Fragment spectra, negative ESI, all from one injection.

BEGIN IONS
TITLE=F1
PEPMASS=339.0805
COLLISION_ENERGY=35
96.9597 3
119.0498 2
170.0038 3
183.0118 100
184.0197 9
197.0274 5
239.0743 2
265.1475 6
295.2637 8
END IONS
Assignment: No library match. Formula candidates: C10H19N4O5S2-, score 0.15; C18H15N2O3S-, score 0.11. The spectrum may be mixed. Retention time: 1.0 min.

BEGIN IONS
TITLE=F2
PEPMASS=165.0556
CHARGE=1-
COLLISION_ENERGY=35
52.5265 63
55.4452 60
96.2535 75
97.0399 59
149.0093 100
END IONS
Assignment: Ion formula C9H9O3-; adduct and structure open. This scan alone may not settle the call. Much of the strong signal is not assigned to this ion. The spectrum may be mixed. Retention time: 1.4 min.

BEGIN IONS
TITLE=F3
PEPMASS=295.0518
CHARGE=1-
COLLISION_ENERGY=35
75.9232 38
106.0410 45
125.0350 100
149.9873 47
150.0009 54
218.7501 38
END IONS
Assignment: Ion C10H14ClN2O6-, likely [M+Cl]- of C10H14N2O6; structure open. What was isolated is the M+2 isotope of that ion. Retention time: 1.5 min.

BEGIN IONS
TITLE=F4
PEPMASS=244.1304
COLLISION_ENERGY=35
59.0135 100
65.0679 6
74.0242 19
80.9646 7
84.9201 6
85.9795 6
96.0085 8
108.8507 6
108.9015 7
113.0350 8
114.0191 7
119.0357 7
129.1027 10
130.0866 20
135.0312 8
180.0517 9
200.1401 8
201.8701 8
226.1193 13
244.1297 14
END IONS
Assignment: Ion C10H18N3O4-, likely [M-H]- of C10H19N3O4; structure open. Retention time: 2.9 min.
Peak formulas, by exact mass: 59.0135 C2H3O2-; 74.0242 C2H4NO2-; 96.0085 C4H2NO2-; 113.0350 C4H5N2O2-; 114.0191 C4H4NO3-; 129.1027 C6H13N2O-; 130.0866 C6H12NO2-; 200.1401 C9H18N3O2- (CO2 lost); 226.1193 C10H16N3O3- (H2O lost); 244.1297 C10H18N3O4- precursor

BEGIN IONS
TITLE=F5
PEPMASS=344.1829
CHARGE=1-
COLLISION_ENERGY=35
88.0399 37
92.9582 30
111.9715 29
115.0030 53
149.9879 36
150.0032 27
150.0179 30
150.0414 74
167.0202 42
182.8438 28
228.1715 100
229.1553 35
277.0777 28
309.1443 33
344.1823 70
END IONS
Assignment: Ion formula probably C15H26N3O6-. The call may need more than this one scan. Retention time: 3.0 min.

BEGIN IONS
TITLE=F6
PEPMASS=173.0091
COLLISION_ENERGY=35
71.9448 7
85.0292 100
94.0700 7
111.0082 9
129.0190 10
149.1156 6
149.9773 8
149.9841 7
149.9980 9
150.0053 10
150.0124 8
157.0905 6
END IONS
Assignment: Ion formula C6H5O6-; adduct and structure open. This scan alone may not settle the call. Retention time: 3.4 min.
Peak formulas, by exact mass: 85.0292 C4H5O2- (C2O4 lost); 111.0082 C5H3O3- (CH2O3 lost); 129.0190 C5H5O4- (CO2 lost)

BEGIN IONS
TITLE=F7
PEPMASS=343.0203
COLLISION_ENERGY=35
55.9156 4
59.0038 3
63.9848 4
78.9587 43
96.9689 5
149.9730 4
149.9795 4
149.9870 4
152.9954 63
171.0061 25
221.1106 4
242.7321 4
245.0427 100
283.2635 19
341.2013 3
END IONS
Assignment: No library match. Formula candidates: C6H17O12P2-, score 0.93. Assuming C6H17O12P2-: main product ions: 245.0427 C6H14O8P-, 171.0061 C3H8O6P-, 152.9954 C3H6O5P-, 96.9689 H2O4P-, 78.9587 O3P-. Mass differences fit H3PO4 to 245.0427. Retention time: 4.2 min.

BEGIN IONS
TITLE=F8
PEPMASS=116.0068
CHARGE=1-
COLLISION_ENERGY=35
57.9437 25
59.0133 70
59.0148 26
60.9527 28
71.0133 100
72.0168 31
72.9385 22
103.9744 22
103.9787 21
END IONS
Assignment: Ion formula probably C4H3O4-. What was isolated is the M+1 isotope of that ion. Retention time: 5.2 min.

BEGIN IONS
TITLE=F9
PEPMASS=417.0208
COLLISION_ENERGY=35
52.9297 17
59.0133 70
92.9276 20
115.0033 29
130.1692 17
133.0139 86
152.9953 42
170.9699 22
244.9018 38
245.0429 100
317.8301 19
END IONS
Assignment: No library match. Formula: undetermined. The spectrum may be mixed. Retention time: 5.7 min.

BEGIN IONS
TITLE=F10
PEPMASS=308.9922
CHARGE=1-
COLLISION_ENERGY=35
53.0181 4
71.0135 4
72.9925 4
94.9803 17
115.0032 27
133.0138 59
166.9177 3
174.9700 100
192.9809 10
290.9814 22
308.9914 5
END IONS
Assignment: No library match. Formula candidates: C9H9O10S-, score 0.80. The first would be C9H10O10S as [M-H]-. Assuming C9H9O10S-: assigned ions: 290.9814 C9H7O9S-, 192.9809 C5H5O6S-, 174.9700 C5H3O5S-, 133.0138 C4H5O5-, 115.0032 C4H3O4-, 94.9803 CH3O3S-, 72.9925 C2HO3-, 71.0135 C3H3O2-. Mass differences fit H2O to 290.9814. Retention time: 6.0 min.

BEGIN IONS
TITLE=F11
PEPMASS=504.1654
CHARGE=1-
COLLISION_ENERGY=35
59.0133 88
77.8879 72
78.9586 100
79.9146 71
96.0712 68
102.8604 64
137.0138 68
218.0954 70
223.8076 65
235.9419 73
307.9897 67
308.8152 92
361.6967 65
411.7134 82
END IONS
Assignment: Ion formula C18H31O16-; adduct and structure open. What was isolated is the M+1 isotope of that ion. Retention time: 6.8 min.

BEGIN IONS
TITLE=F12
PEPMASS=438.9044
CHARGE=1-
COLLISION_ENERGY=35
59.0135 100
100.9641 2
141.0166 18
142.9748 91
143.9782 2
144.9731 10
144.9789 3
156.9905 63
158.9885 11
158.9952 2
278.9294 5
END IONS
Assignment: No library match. Formula candidates: C8H9BrClN2O12-, score 0.61. The first would be C8H9BrN2O12 as [M+Cl]-. Assuming C8H9BrClN2O12-: fragment formulas: 156.9905 C3H6ClO5-, 142.9748 C2H4ClO5-, 59.0135 C2H3O2-. Retention time: 7.2 min.

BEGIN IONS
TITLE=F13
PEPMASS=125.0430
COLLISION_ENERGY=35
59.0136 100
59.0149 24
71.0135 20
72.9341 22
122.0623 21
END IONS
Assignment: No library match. Formula: undetermined. Retention time: 7.7 min.

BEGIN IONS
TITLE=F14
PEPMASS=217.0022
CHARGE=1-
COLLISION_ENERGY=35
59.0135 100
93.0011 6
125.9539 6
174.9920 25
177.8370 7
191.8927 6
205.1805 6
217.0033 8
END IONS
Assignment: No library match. Formula candidates: C7H6ClN2O4-, score 0.15. Mass differences fit C2H2O to 174.9920. Retention time: 18.9 min.

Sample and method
Organism or sample type: Vibrio cholerae
Mass spectrometer: Thermo Fusion Orbitrap
Method: hilic neg
Strain: N16961 background
Material: bacterial cells
This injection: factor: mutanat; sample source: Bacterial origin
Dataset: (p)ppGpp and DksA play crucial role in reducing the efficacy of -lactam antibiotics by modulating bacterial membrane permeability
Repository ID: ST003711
